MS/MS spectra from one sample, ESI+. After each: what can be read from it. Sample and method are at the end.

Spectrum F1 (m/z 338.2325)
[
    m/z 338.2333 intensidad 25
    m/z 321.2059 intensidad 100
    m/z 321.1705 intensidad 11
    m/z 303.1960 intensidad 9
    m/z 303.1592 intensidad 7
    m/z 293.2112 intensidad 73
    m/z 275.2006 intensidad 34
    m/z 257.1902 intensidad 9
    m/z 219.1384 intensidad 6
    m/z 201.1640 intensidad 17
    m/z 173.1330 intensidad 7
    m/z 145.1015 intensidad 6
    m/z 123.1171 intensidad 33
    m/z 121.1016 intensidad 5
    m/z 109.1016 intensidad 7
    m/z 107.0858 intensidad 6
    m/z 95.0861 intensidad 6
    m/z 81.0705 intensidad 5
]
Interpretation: Likely formula C19H28O4 ([M+NH4]+, ion C19H32NO4+). Retention 559 s.

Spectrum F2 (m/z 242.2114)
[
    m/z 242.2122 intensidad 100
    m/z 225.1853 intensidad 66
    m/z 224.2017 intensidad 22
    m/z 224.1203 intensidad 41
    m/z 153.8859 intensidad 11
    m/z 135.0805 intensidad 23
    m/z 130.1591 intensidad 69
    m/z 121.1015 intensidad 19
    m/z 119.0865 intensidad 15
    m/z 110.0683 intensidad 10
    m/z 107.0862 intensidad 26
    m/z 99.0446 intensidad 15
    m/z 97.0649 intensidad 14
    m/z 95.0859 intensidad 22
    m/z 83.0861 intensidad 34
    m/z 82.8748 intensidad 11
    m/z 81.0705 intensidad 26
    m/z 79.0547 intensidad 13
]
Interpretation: Probably NAE 12:1, C14H27NO2, as [M+H]+. Estimated probability 0.83. Retention 560 s.
Peaks:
- 79.0547 = C6H7+ loss of C8H21NO2
- 81.0705 = C6H9+ loss of C8H19NO2
- 83.0861 = C6H11+ loss of C8H17NO2
- 95.0859 = C7H11+ loss of C7H17NO2
- 97.0649 = C6H9O+ loss of C8H19NO
- 99.0446 = C5H7O2+ loss of C9H21N
- 107.0862 = C8H11+ loss of C6H17NO2
- 119.0865 = C9H11+ loss of C5H17NO2
- 121.1015 = C9H13+ loss of C5H15NO2
- 130.1591 = C8H20N+ loss of C6H8O2
- 224.2017 = C14H26NO+ loss of H2O
- 225.1853 = C14H25O2+ loss of NH3
- 242.2122 = C14H28NO2+ (precursor)

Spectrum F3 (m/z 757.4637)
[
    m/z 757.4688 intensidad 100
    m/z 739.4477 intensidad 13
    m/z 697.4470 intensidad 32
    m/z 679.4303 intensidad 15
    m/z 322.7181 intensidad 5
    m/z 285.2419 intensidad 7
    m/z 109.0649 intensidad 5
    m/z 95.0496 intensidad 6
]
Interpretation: Likely formula C42H64N2O10 ([M+H]+, ion C42H65N2O10+). This scan alone may not settle the call. Estimated probability 0.70. Retention 565 s.
Peaks:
- 95.0496 = C6H7O+
- 109.0649 = C7H9O+
- 679.4303 = C37H61NO10+•
- 697.4470 = C40H61N2O8+ loss of C2H4O2
- 757.4688 = C42H65N2O10+ (precursor)

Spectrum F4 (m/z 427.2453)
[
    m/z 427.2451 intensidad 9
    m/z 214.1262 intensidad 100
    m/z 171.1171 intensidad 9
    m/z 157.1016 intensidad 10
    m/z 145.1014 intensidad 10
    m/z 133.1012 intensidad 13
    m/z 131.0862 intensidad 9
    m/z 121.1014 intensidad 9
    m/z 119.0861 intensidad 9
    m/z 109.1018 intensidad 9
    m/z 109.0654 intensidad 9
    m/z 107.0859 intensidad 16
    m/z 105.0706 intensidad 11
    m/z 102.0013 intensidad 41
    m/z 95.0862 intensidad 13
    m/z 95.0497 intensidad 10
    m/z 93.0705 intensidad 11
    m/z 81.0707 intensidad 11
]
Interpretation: Tentative composition C24H36NaO5+. This spectrum alone may not be enough to confirm it. Much of the strong signal is not assigned to this ion. Retention 566 s.

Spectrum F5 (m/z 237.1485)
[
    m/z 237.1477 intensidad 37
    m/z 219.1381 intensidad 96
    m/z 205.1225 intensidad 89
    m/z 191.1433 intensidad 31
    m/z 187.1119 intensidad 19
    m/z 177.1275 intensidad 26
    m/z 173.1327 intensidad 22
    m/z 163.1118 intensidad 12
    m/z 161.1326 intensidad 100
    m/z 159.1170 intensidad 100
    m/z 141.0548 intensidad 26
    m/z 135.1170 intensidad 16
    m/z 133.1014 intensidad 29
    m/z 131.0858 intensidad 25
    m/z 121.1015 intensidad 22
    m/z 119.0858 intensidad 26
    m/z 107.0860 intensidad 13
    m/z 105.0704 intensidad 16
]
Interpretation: Likely formula C14H20O3 ([M+H]+, ion C14H21O3+). Estimated probability 0.89. Retention 567 s.
Peaks:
- 105.0704 = C8H9+ loss of C6H12O3
- 107.0860 = C8H11+ loss of C6H10O3
- 119.0858 = C9H11+ loss of C5H10O3
- 121.1015 = C9H13+ loss of C5H8O3
- 131.0858 = C10H11+ loss of C4H10O3
- 133.1014 = C10H13+ loss of C4H8O3
- 135.1170 = C10H15+ loss of C4H6O3
- 141.0548 = C7H9O3+ loss of C7H12
- 159.1170 = C12H15+ loss of C2H6O3
- 161.1326 = C12H17+ loss of C2H4O3
- 163.1118 = C11H15O+ loss of C3H6O2
- 173.1327 = C13H17+ loss of CH2O2 + H2O
- 177.1275 = C12H17O+ loss of C2H4O2
- 187.1119 = C13H15O+ loss of CH6O2
- 191.1433 = C13H19O+ loss of CH2O2
- 205.1225 = C13H17O2+ loss of CH4O
- 219.1381 = C14H19O2+ loss of H2O
- 237.1477 = C14H21O3+ (precursor)

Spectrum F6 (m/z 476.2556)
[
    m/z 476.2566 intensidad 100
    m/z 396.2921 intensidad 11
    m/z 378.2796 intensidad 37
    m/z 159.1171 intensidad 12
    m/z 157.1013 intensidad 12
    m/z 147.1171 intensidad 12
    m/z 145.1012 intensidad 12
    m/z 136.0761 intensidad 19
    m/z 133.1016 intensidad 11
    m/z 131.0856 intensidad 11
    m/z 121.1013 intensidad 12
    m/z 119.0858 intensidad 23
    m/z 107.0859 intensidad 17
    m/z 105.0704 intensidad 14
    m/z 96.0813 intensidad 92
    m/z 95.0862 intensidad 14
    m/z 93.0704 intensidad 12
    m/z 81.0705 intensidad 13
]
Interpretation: Precursor loses H3PO4 to 378.2796. Low-mass fragments fit 159.1171 C12H15+, 157.1013 C12H13+, 147.1171 C11H15+, 136.0761 C8H10NO+, 133.1016 C10H13+, 131.0856 C10H11+, 121.1013 C9H13+, 119.0858 C9H11+, 107.0859 C8H11+, 105.0704 C8H9+, 96.0813 C6H10N+, 95.0862 C7H11+, 93.0704 C7H9+, 81.0705 C6H9+. Candidate ion formulas, none certain: C26H39NO5P+ (score 0.15, explains 96%). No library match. Retention 567 s.

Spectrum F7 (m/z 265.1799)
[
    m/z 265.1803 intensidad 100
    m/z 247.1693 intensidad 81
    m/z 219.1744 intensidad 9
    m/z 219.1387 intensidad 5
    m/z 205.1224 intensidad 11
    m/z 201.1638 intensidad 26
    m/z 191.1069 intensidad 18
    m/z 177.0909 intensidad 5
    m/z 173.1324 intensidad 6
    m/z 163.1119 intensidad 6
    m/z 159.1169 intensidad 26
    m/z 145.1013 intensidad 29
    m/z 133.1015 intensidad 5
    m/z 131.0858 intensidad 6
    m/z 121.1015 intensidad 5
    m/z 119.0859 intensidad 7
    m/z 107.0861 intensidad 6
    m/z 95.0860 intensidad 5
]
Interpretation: Likely formula C16H24O3 ([M+H]+, ion C16H25O3+). Estimated probability 0.89. Retention 567 s.
Peaks:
- 95.0860 = C7H11+ loss of C9H14O3
- 107.0861 = C8H11+ loss of C8H14O3
- 119.0859 = C9H11+ loss of C7H14O3
- 121.1015 = C9H13+ loss of C7H12O3
- 131.0858 = C10H11+ loss of C6H14O3
- 133.1015 = C10H13+ loss of C6H12O3
- 159.1169 = C12H15+ loss of C4H10O3
- 163.1119 = C11H15O+ loss of C5H10O2
- 173.1324 = C13H17+ loss of C3H8O3
- 177.0909 = C11H13O2+ loss of C5H12O
- 191.1069 = C12H15O2+ loss of C4H10O
- 201.1638 = C15H21+ loss of CH2O2 + H2O
- 205.1224 = C13H17O2+ loss of C3H8O
- 219.1387 = C14H19O2+ loss of C2H6O
- 219.1744 = C15H23O+ loss of CH2O2
- 247.1693 = C16H23O2+ loss of H2O
- 265.1803 = C16H25O3+ (precursor)

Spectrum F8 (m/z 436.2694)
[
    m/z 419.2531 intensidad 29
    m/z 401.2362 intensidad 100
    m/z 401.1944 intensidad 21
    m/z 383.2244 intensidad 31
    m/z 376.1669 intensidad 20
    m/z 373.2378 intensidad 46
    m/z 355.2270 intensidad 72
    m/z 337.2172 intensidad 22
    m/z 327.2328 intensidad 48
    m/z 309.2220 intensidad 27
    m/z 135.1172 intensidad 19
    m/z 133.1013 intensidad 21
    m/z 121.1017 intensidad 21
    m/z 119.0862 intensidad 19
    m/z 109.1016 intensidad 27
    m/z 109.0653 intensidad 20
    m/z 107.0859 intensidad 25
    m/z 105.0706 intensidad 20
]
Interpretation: Likely formula C24H34O6 ([M+NH4]+, ion C24H38NO6+). Estimated probability 0.98. Retention 570 s.
Peaks:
- 105.0706 = C8H9+
- 107.0859 = C8H11+
- 109.0653 = C7H9O+
- 109.1016 = C8H13+
- 119.0862 = C9H11+
- 121.1017 = C9H13+
- 133.1013 = C10H13+
- 135.1172 = C10H15+
- 309.2220 = C22H29O+ loss of C2H9NO5
- 327.2328 = C22H31O2+ loss of C2H7NO4
- 337.2172 = C23H29O2+ loss of CH9NO4
- 373.2378 = C23H33O4+ loss of CH5NO2
Structure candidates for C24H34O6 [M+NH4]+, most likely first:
- CC(C)C1=CC23CCC4C(C)(C(=O)O)CCCC4(C)C2CC1C(C(=O)O)C3C(=O)O: 16%
- CC(C)C1=CC23CCC4C(C)(C(=O)O)CCCC4(C)C2CC1C(OC=O)C3C(=O)O: 4%
- other: 80%

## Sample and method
Source given for the study: environmental samples
Acquired on: Q Exactive
Preparation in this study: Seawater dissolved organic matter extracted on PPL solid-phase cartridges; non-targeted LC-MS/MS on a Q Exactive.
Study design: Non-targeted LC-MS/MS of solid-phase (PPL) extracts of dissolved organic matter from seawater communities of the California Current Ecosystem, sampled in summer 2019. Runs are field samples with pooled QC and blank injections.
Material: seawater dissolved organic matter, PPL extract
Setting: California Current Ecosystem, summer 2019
Extract: PPL solid-phase extraction
Title: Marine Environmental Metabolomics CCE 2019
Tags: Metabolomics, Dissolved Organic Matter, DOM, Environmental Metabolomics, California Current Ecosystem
